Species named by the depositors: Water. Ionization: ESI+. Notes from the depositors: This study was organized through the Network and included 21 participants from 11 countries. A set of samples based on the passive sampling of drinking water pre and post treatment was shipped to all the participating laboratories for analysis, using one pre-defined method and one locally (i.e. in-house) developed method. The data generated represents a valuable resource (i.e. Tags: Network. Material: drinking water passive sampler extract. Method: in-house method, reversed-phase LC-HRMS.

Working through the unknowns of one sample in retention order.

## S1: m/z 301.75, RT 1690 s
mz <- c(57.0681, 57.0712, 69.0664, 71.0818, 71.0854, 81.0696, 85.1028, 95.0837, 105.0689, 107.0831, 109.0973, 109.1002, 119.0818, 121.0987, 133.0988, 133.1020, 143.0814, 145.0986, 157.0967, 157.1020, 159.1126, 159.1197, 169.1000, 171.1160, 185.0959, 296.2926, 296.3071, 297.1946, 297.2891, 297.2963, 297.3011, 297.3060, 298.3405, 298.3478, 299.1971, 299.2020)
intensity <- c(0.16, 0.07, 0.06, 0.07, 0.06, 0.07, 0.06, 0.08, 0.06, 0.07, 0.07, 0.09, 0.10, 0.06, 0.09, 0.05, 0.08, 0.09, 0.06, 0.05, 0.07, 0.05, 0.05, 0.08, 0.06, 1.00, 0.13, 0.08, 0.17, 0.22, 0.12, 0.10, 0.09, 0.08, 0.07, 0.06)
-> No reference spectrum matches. No confident formula. Small ions: 81.0696 C6H9+, 71.0854 C5H11+.

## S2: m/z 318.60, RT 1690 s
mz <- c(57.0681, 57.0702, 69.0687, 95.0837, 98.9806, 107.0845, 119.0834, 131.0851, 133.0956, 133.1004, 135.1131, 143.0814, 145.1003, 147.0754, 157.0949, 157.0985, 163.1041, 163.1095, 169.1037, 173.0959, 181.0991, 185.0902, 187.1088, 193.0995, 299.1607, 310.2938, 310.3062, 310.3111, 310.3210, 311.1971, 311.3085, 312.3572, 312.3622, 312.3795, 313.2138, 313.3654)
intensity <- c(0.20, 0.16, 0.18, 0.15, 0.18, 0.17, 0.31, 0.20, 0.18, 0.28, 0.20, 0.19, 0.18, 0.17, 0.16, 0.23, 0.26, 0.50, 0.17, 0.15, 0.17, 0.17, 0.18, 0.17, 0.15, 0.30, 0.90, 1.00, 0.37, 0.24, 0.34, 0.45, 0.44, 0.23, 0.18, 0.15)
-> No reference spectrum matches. No confident formula. Small ions: 57.0702 C4H9+.

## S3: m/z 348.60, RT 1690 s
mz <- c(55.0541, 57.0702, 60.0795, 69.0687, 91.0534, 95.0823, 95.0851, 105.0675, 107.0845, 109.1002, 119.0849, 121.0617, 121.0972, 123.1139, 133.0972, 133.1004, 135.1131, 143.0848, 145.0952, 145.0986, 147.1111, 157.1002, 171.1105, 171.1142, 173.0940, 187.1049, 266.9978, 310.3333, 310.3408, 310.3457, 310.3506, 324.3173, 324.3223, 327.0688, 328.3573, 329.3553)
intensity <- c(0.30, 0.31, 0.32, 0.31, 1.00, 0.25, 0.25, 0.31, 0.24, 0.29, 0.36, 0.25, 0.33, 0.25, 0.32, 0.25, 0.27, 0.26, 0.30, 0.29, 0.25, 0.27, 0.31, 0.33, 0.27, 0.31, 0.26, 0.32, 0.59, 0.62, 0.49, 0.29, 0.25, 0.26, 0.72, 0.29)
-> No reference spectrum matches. No confident formula. Small ions: 135.1131 C5H15N2O2+, 121.0972 C4H13N2O2+, 57.0702 C4H9+, 55.0541 C4H7+.

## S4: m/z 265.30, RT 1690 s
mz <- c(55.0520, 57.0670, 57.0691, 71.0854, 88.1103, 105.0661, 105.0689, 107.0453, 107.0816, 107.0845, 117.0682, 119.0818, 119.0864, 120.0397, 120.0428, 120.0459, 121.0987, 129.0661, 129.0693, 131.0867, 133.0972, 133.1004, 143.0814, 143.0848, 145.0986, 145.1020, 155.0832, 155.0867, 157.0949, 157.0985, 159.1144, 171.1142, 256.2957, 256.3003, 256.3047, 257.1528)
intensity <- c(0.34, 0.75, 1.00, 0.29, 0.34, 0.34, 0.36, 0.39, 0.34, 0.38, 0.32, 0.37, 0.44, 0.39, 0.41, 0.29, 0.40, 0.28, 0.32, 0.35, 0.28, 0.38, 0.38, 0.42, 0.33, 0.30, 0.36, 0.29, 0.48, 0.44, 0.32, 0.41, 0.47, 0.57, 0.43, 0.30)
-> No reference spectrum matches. No confident formula.

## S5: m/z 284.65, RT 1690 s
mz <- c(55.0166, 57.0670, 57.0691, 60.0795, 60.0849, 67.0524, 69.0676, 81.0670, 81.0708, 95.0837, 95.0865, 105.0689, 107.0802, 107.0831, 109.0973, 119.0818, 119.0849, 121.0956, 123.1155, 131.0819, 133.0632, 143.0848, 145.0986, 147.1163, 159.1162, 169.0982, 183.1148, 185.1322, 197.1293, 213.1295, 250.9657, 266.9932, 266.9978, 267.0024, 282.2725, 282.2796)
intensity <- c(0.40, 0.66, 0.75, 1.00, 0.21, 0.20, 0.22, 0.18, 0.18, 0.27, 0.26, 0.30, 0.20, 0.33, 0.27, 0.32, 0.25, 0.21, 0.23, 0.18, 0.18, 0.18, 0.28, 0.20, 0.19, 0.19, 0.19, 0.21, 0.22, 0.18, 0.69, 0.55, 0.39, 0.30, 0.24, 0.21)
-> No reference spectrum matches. No confident formula.

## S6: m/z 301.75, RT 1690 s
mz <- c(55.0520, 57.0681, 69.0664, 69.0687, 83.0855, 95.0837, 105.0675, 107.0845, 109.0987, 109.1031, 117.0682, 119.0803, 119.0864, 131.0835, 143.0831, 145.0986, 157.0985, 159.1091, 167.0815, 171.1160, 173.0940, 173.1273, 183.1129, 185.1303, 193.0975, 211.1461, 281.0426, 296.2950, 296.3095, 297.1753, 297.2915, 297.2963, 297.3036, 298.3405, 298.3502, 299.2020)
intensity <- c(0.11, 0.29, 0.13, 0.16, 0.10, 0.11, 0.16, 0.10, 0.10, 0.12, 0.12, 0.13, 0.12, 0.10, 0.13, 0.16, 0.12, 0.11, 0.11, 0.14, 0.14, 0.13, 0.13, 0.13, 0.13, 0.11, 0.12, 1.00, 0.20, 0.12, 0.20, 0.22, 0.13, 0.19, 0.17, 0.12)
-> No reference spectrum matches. No confident formula. Small ions: 83.0855 C6H11+.

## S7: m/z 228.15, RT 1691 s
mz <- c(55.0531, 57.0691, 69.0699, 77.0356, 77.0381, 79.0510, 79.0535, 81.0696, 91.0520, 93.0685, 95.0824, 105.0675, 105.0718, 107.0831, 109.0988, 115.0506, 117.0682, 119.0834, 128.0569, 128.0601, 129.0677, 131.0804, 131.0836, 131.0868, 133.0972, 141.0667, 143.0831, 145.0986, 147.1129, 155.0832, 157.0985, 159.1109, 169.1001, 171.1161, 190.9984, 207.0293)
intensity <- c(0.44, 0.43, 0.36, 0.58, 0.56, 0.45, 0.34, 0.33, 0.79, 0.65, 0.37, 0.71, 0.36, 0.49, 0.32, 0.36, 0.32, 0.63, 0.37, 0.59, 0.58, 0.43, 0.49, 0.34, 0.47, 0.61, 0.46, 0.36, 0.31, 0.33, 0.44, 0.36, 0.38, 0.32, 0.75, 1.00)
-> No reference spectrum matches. No confident formula. Small ions: 81.0696 C6H9+, 69.0699 C5H9+.

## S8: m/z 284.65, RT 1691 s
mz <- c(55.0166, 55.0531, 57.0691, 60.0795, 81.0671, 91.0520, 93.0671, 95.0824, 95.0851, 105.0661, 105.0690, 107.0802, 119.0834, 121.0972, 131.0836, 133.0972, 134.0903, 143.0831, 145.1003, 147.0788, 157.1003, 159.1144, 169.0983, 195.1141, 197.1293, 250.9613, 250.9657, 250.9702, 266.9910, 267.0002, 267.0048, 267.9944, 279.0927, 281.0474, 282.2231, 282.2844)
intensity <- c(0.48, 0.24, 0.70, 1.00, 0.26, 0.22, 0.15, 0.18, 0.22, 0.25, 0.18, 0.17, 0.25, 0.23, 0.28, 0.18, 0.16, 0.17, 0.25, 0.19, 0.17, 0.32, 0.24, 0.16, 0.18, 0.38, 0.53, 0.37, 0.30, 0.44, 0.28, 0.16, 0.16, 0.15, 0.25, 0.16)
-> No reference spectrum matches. No confident formula.
